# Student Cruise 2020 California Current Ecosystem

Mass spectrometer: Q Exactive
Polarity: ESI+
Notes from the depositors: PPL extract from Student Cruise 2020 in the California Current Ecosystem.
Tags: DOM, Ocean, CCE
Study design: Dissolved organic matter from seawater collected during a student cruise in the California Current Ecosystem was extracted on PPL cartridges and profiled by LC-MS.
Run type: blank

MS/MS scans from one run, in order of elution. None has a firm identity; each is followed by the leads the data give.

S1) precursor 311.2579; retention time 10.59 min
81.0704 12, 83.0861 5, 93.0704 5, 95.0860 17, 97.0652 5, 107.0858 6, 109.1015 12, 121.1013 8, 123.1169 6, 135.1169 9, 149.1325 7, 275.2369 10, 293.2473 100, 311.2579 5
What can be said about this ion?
The ion is C19H35O3+.

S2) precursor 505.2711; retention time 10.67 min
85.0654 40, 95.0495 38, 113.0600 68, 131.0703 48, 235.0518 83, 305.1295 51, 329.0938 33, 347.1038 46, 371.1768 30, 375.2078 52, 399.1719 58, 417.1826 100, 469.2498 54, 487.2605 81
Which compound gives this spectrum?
Low-mass fragments fit 131.0703 C6H11O3+, 113.0600 C6H9O2+, 95.0495 C6H7O+, 85.0654 C5H9O+. No confident formula. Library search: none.

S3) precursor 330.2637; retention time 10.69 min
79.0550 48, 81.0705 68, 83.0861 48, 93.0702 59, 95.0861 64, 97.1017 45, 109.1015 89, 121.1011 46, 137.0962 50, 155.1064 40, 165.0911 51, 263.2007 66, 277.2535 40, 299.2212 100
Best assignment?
Likely formula C18H32O4 ([M+NH4]+, ion C18H36NO4+). (p = 0.94).
Fragment ions: 263.2007 C17H27O2+ | 165.0911 C10H13O2+ | 155.1064 C9H15O2+ | 137.0962 C9H13O+ | 109.1015 C8H13+ | 97.1017 C7H13+ | 95.0861 C7H11+ | 93.0702 C7H9+ | 83.0861 C6H11+ | 81.0705 C6H9+ | 79.0550 C6H7+

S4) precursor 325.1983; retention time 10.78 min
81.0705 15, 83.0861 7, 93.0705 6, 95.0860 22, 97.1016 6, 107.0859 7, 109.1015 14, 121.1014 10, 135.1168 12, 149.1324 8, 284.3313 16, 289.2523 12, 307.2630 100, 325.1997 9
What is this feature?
Low-mass fragments fit 149.1324 C11H17+, 135.1168 C10H15+, 109.1015 C8H13+, 107.0859 C8H11+, 97.1016 C7H13+, 95.0860 C7H11+, 93.0705 C7H9+, 83.0861 C6H11+, 81.0705 C6H9+. No confident formula. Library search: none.

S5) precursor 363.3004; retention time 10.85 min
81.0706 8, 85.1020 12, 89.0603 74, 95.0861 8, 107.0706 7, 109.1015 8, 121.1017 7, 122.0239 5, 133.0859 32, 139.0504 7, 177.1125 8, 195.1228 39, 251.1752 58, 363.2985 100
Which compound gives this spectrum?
Low-mass fragments fit 139.0504 C6H7N2O2+, 133.0859 C6H13O3+, 109.1015 C8H13+, 107.0706 C4H11O3+, 95.0861 C7H11+, 89.0603 C4H9O2+, 81.0706 C6H9+. Commonly read as 133.0859 (polyethylene glycol unit), 89.0603 (polyethylene glycol unit), though other structures fit. No confident formula. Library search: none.

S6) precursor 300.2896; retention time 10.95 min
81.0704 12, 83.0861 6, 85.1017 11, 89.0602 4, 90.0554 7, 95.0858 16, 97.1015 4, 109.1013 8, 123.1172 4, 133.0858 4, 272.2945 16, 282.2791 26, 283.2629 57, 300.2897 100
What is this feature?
[M+H]+ of C18H37NO2; probably Palmitoylethanolamide, CCCCCCCCCCCCCCCC(=O)NCCO or a near isomer. Class: Organonitrogen compounds. (p = 0.75).
Structure candidates for C18H37NO2 [M+H]+, most likely first: Palmitoylethanolamide, CCCCCCCCCCCCCCCC(=O)NCCO: 75% | 2-aminoethyl hexadecanoate, CCCCCCCCCCCCCCCC(=O)OCCN: 4% | other: 21%
Fragment ions: 300.2897 C18H38NO2+ precursor | 283.2629 C18H35O2+ | 282.2791 C18H36NO+ | 272.2945 C17H38NO+ | 123.1172 C9H15+ | 109.1013 C8H13+ | 97.1015 C7H13+ | 95.0858 C7H11+ | 90.0554 C3H8NO2+ | 85.1017 C6H13+ | 83.0861 C6H11+ | 81.0704 C6H9+

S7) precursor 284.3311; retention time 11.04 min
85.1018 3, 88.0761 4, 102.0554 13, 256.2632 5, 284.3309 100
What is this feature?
Best ion formula, uncertain: C19H42N+.

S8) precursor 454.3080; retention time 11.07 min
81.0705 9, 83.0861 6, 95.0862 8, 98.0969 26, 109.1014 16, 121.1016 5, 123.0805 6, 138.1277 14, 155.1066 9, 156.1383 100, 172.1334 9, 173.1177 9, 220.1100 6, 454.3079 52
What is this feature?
Low-mass fragments fit 173.1177 C9H17O3+, 172.1334 C9H18NO2+, 156.1383 C9H18NO+, 155.1066 C9H15O2+, 138.1277 C9H16N+, 123.0805 C8H11O+, 109.1014 C8H13+, 98.0969 C6H12N+, 95.0862 C7H11+, 83.0861 C6H11+, 81.0705 C6H9+. Ranked ion formulas (unconfirmed): C25H45NO4P+, score 0.38. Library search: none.

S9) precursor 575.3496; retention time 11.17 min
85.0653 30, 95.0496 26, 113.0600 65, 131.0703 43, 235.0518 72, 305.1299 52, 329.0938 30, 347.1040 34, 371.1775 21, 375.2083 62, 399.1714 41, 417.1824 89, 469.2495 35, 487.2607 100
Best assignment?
Low-mass fragments fit 131.0703 C6H11O3+, 113.0600 C6H9O2+, 95.0496 C6H7O+, 85.0653 C5H9O+. No confident formula. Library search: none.

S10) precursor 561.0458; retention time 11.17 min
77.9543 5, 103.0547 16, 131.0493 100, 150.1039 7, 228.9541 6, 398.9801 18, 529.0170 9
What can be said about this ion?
Low-mass fragments fit 103.0547 C8H7+. Ranked ion formulas (unconfirmed): C15H23NaO19P+, score 0.38. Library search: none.

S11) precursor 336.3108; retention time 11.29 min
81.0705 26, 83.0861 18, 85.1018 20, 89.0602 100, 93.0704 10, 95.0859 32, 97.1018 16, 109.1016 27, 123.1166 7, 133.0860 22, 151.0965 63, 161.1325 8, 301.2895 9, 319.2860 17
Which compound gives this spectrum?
[M+NH4]+ of C18H38O4; probably Triethylene Glycol Monododecyl Ether, CCCCCCCCCCCCOCCOCCOCCO or a near isomer. Class: Organooxygen compounds. (p = 0.78).
Structure candidates for C18H38O4 [M+NH4]+, most likely first: Triethylene Glycol Monododecyl Ether, CCCCCCCCCCCCOCCOCCOCCO: 78% | 2-[2-[2-(3-methylundecoxy)ethoxy]ethoxy]ethanol, CCCCCCCCC(C)CCOCCOCCOCCO: 3% | other: 19%
Fragment ions: 319.2860 C18H39O4+ | 161.1325 C12H17+ | 151.0965 C6H15O4+ | 123.1166 C9H15+ | 109.1016 C8H13+ | 97.1018 C7H13+ | 95.0859 C7H11+ | 93.0704 C7H9+ | 85.1018 C6H13+ | 83.0861 C6H11+ | 81.0705 C6H9+

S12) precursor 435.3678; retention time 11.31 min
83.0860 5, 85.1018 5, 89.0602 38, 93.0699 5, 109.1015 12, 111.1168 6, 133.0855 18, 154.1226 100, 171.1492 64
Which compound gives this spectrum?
Best ion formula, uncertain: C24H51O6+. Much of the strong signal is not assigned to this ion.

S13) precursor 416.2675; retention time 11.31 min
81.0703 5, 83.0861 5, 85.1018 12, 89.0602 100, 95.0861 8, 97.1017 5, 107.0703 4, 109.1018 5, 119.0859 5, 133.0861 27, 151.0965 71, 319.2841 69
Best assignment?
[M+NH4]+ of C18H38O7S; a weak lead is 2-[2-(2-dodecoxyethoxy)ethoxy]ethyl hydrogen sulfate, CCCCCCCCCCCCOCCOCCOCCOS(=O)(=O)O or something close to it. Class: Organic sulfuric acids and derivatives. (p = 0.69).
Structure candidates for C18H38O7S [M+NH4]+, most likely first: 2-[2-(2-dodecoxyethoxy)ethoxy]ethyl hydrogen sulfate, CCCCCCCCCCCCOCCOCCOCCOS(=O)(=O)O: 69% | other: 31%
Fragment ions: 319.2841 C18H39O4+ | 151.0965 C6H15O4+ | 133.0861 C6H13O3+ | 119.0859 C9H11+ | 109.1018 C8H13+ | 107.0703 C4H11O3+ | 97.1017 C7H13+ | 95.0861 C7H11+ | 89.0602 C4H9O2+ | 85.1018 C6H13+ | 83.0861 C6H11+ | 81.0703 C6H9+

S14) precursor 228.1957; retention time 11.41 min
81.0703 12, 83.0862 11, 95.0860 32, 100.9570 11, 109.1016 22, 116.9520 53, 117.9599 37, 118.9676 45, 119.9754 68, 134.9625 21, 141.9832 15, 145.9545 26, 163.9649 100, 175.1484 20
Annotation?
Best ion formula, uncertain: C13H26NO2+. Much of the strong signal is not assigned to this ion.

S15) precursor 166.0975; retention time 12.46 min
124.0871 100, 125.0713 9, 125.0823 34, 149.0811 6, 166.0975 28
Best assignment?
Likely formula C8H11N3O ([M+H]+, ion C8H12N3O+). (p = 0.89).
Structure candidates for C8H11N3O [M+H]+, most likely first: N-(2,5-dimethylpyrimidin-4-yl)acetamide, CC(=O)Nc1nc(C)ncc1C (in silico): 9% | CC(=O)Nc1cnc(C)nc1C (in silico): 4% | CC(=O)Nc1nc(C)cnc1C (in silico): 4% | other: 83%
Fragment ions: 166.0975 C8H12N3O+ precursor | 125.0713 C6H9N2O+ | 124.0871 C6H10N3+
